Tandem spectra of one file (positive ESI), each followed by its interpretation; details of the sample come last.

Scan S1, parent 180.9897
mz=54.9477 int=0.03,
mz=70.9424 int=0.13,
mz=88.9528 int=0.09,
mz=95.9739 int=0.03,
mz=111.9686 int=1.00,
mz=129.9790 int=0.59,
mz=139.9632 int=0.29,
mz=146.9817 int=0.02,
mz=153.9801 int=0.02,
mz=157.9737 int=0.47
Reads as inorganic or metal-containing ion. Estimated probability 0.80. It comes off at 7 s.

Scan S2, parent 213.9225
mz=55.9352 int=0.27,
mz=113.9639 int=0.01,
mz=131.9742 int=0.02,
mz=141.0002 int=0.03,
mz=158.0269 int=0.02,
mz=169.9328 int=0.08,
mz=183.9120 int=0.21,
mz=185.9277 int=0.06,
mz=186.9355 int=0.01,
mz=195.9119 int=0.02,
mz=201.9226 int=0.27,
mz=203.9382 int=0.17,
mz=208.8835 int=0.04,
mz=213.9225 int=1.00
Reads as inorganic or metal-containing ion. Estimated probability 0.80. It comes off at 27 s.

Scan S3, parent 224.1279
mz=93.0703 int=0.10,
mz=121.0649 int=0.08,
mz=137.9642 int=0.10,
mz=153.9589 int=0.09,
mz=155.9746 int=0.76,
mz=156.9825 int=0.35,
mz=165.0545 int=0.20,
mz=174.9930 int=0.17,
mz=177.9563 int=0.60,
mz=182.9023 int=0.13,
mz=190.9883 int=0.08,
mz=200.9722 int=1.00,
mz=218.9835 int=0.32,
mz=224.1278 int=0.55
Composition C12H18NO3+; not identified further. A better scan would help confirm this. Much of the strong signal is not assigned to this ion. It comes off at 28 s.

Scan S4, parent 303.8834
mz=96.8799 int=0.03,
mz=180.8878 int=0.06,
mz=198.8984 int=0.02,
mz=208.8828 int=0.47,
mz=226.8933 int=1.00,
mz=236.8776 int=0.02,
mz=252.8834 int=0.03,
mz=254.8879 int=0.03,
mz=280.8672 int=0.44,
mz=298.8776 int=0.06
Reads as inorganic or metal-containing ion. Estimated probability 0.80. It comes off at 17 s.

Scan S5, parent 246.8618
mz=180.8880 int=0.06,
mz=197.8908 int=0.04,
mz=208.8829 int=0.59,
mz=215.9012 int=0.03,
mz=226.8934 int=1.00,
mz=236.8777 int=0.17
Reads as inorganic or metal-containing ion. Estimated probability 0.80. It comes off at 7 s.

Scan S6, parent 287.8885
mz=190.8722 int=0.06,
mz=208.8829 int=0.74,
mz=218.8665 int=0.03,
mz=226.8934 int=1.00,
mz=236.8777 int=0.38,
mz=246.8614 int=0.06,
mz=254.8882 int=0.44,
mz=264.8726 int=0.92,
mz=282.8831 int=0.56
Reads as inorganic or metal-containing ion. Estimated probability 0.80. It comes off at 7 s.

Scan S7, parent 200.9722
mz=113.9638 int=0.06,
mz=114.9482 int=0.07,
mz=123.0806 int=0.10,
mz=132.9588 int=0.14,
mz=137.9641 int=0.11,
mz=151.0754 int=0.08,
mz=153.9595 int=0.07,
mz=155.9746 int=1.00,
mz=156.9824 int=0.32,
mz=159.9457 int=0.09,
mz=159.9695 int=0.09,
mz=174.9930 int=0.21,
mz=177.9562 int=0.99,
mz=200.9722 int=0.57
Reads as inorganic or metal-containing ion. Estimated probability 0.80. It comes off at 19 s.

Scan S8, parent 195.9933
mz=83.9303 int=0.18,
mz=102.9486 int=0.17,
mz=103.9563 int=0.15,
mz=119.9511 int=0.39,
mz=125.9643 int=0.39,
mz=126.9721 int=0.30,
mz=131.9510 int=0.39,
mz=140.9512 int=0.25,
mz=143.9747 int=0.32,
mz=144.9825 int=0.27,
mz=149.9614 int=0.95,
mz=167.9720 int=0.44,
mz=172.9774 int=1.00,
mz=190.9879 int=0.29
Reads as inorganic or metal-containing ion. Estimated probability 0.80. It comes off at 8 s.

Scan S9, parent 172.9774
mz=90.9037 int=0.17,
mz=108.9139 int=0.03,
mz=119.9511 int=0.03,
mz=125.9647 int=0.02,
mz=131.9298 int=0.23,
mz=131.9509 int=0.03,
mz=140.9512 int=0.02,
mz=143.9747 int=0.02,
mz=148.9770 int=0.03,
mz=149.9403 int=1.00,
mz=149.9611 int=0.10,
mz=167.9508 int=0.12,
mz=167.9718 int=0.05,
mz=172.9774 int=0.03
Reads as inorganic or metal-containing ion. Estimated probability 0.80. It comes off at 8 s.

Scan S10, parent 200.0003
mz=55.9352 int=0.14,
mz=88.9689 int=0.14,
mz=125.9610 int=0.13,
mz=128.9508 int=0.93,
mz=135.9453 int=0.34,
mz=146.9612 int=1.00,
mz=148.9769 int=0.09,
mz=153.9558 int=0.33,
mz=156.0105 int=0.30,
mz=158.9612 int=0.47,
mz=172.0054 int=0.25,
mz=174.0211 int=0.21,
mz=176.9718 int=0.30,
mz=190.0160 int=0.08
Reads as inorganic or metal-containing ion. Estimated probability 0.80. It comes off at 15 s.

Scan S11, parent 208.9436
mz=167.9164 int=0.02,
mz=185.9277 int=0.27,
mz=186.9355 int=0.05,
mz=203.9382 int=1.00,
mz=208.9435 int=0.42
Reads as inorganic or metal-containing ion. Estimated probability 0.80. It comes off at 26 s.

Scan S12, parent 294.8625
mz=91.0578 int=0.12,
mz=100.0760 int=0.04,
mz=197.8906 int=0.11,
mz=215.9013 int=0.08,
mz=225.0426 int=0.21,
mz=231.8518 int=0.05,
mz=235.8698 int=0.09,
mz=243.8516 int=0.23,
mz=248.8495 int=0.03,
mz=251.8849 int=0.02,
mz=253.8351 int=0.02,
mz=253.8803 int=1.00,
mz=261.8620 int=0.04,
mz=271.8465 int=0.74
Reads as inorganic or metal-containing ion. Estimated probability 0.80. It comes off at 15 s.

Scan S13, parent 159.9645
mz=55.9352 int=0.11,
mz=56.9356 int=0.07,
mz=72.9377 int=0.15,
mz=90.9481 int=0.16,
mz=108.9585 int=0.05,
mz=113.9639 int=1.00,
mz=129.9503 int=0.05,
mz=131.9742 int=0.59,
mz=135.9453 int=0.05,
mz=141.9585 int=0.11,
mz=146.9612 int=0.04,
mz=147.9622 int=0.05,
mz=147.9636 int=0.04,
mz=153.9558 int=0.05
Reads as inorganic or metal-containing ion. Estimated probability 0.80. It comes off at 19 s.

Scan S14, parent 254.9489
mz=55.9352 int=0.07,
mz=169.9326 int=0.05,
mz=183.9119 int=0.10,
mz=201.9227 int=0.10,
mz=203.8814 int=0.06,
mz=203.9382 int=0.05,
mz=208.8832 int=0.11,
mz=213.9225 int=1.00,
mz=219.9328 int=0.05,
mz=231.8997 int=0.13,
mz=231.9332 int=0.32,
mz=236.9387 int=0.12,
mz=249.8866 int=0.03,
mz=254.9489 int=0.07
Reads as inorganic or metal-containing ion. Estimated probability 0.80. It comes off at 14 s.

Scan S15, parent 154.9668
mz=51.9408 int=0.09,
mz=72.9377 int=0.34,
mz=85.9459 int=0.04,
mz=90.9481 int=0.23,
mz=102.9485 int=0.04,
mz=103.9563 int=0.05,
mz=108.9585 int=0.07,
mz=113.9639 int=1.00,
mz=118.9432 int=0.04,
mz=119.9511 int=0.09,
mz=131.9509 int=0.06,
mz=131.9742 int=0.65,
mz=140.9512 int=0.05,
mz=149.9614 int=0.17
Reads as inorganic or metal-containing ion. Estimated probability 0.80. It comes off at 18 s.

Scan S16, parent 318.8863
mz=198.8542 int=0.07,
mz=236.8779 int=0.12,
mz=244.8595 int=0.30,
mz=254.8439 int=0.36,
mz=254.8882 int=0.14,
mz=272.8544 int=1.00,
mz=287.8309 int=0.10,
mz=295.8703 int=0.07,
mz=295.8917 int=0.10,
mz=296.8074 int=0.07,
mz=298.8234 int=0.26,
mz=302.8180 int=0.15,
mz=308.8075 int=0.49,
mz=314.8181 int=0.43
Reads as inorganic or metal-containing ion. Estimated probability 0.80. It comes off at 7 s.

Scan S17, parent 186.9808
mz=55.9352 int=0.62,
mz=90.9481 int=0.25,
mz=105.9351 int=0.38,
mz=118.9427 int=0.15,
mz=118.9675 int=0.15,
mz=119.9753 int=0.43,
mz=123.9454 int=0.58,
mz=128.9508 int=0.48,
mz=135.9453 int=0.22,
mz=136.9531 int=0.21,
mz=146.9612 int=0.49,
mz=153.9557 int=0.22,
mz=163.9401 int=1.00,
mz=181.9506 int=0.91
Reads as inorganic or metal-containing ion. Estimated probability 0.80. It comes off at 19 s.

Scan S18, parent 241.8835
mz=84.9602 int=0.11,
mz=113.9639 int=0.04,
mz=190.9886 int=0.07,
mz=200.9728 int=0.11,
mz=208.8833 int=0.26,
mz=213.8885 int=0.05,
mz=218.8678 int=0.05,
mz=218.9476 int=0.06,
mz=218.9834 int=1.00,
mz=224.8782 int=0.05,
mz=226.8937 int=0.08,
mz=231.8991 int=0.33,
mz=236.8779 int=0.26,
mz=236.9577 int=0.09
Reads as inorganic or metal-containing ion. Estimated probability 0.80. It comes off at 28 s.

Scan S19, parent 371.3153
mz=57.0707 int=0.13 <C4H9+>,
mz=71.0862 int=0.19 <C5H11+>,
mz=73.0474 int=0.03,
mz=83.0497 int=0.03,
mz=91.0579 int=0.22,
mz=101.0601 int=0.38 <C5H9O2+>,
mz=111.0443 int=0.35 <C6H7O2+>,
mz=129.0547 int=0.61 <C6H9O3+>,
mz=147.0651 int=1.00 <C6H11O4+>,
mz=268.9782 int=0.03,
mz=280.8133 int=0.08,
mz=285.0094 int=0.07,
mz=347.8196 int=0.03,
mz=355.0699 int=0.08
Likely Di(2-ethylhexyl) adipate, CCCCC(CC)COC(=O)CCCCC(=O)OCC(CC)CCCC or a close isomer (C22H42O4, [M+H]+). Estimated probability 0.88. It comes off at 24 s.
Structure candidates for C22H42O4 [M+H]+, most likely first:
- Di(2-ethylhexyl) adipate, CCCCC(CC)COC(=O)CCCCC(=O)OCC(CC)CCCC 43%
- something else 57%

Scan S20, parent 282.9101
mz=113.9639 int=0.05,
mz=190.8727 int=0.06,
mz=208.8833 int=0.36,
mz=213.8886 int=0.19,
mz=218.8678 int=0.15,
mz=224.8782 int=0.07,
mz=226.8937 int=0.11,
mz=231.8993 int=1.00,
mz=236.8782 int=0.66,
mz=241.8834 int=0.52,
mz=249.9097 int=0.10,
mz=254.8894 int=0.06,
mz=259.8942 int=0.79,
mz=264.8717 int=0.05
Reads as inorganic or metal-containing ion. Estimated probability 0.80. It comes off at 10 s.

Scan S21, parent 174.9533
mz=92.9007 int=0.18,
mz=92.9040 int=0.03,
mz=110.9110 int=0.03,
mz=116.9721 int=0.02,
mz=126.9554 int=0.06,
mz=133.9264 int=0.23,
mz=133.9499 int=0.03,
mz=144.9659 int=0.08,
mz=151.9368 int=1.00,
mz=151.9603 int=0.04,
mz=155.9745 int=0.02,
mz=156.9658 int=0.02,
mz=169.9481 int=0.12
Reads as inorganic or metal-containing ion. Estimated probability 0.80. It comes off at 11 s.

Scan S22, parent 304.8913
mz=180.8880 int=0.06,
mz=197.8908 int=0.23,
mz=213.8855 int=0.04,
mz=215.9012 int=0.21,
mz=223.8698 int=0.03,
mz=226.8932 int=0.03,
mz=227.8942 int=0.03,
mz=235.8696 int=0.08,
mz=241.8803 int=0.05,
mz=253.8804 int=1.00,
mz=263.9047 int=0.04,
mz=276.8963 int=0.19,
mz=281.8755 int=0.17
Reads as inorganic or metal-containing ion. Estimated probability 0.80. It comes off at 11 s.

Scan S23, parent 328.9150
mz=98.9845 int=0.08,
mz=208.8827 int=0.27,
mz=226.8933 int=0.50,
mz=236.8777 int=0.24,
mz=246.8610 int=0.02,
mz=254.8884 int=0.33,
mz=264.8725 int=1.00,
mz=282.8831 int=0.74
Reads as inorganic or metal-containing ion. Estimated probability 0.80. It comes off at 7 s.

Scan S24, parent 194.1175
mz=58.0659 int=0.12 <C3H8N+>,
mz=82.9338 int=0.01,
mz=113.9638 int=0.01,
mz=135.0441 int=0.36 <C8H7O2+ loss of C3H9N>,
mz=141.9703 int=0.04,
mz=142.9782 int=0.03,
mz=147.9570 int=0.01,
mz=149.0597 int=0.01,
mz=156.9573 int=0.01,
mz=170.9139 int=0.01,
mz=170.9730 int=0.11,
mz=188.9245 int=0.06,
mz=194.1175 int=1.00 <C11H16NO2+ precursor>
Composition C11H16NO2+; not identified further. A better scan would help confirm this. Estimated probability 0.97. It comes off at 10 s.
Structure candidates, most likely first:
- 4-[2-(methylamino)propyl]benzoic acid, CNC(C)Cc1ccc(C(=O)O)cc1 as [M+H]+ 5%
- 3,4-Methylenedioxy-N-methylamphetamine (MDMA), CNC(C)Cc1ccc2c(c1)OCO2 as [M+H]+ 5%
- (4-carboxyphenyl)methyl-trimethylazanium, C[N+](C)(C)Cc1ccc(C(=O)O)cc1 as [M]+ 5%
- something else 85%

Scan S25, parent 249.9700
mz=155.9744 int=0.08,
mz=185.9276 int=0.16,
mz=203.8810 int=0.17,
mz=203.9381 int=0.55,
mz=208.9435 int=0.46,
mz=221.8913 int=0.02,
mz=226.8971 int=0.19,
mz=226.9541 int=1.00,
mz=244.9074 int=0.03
Reads as inorganic or metal-containing ion. Estimated probability 0.80. It comes off at 22 s.

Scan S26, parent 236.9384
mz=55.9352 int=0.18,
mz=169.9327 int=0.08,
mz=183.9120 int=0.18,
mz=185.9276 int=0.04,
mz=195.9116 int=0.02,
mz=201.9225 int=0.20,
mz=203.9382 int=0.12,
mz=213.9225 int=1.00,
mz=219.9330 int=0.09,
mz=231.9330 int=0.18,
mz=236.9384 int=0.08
Reads as inorganic or metal-containing ion. Estimated probability 0.80. It comes off at 16 s.

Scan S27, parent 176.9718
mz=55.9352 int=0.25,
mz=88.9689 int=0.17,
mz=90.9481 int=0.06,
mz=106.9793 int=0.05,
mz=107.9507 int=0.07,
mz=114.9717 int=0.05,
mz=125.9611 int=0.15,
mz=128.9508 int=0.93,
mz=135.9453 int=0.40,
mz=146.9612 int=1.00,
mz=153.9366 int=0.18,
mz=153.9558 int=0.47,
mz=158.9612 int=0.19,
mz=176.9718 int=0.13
Reads as inorganic or metal-containing ion. Estimated probability 0.80. It comes off at 16 s.

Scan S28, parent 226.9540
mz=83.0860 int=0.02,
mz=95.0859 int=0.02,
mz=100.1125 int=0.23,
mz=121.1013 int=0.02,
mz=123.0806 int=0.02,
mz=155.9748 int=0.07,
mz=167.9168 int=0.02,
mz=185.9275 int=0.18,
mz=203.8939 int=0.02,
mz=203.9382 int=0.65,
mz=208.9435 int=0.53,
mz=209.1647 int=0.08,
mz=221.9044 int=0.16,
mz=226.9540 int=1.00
Reads as inorganic or metal-containing ion. Estimated probability 0.80. It comes off at 20 s.

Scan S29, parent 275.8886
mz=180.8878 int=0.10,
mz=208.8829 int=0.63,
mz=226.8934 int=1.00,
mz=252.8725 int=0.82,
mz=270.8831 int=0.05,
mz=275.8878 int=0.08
Reads as inorganic or metal-containing ion. Estimated probability 0.80. It comes off at 22 s.

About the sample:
Source given for the study: environmental samples
This injection: extract: PPL solid-phase extraction; material: algae extract; method: laboratory 9
Dataset: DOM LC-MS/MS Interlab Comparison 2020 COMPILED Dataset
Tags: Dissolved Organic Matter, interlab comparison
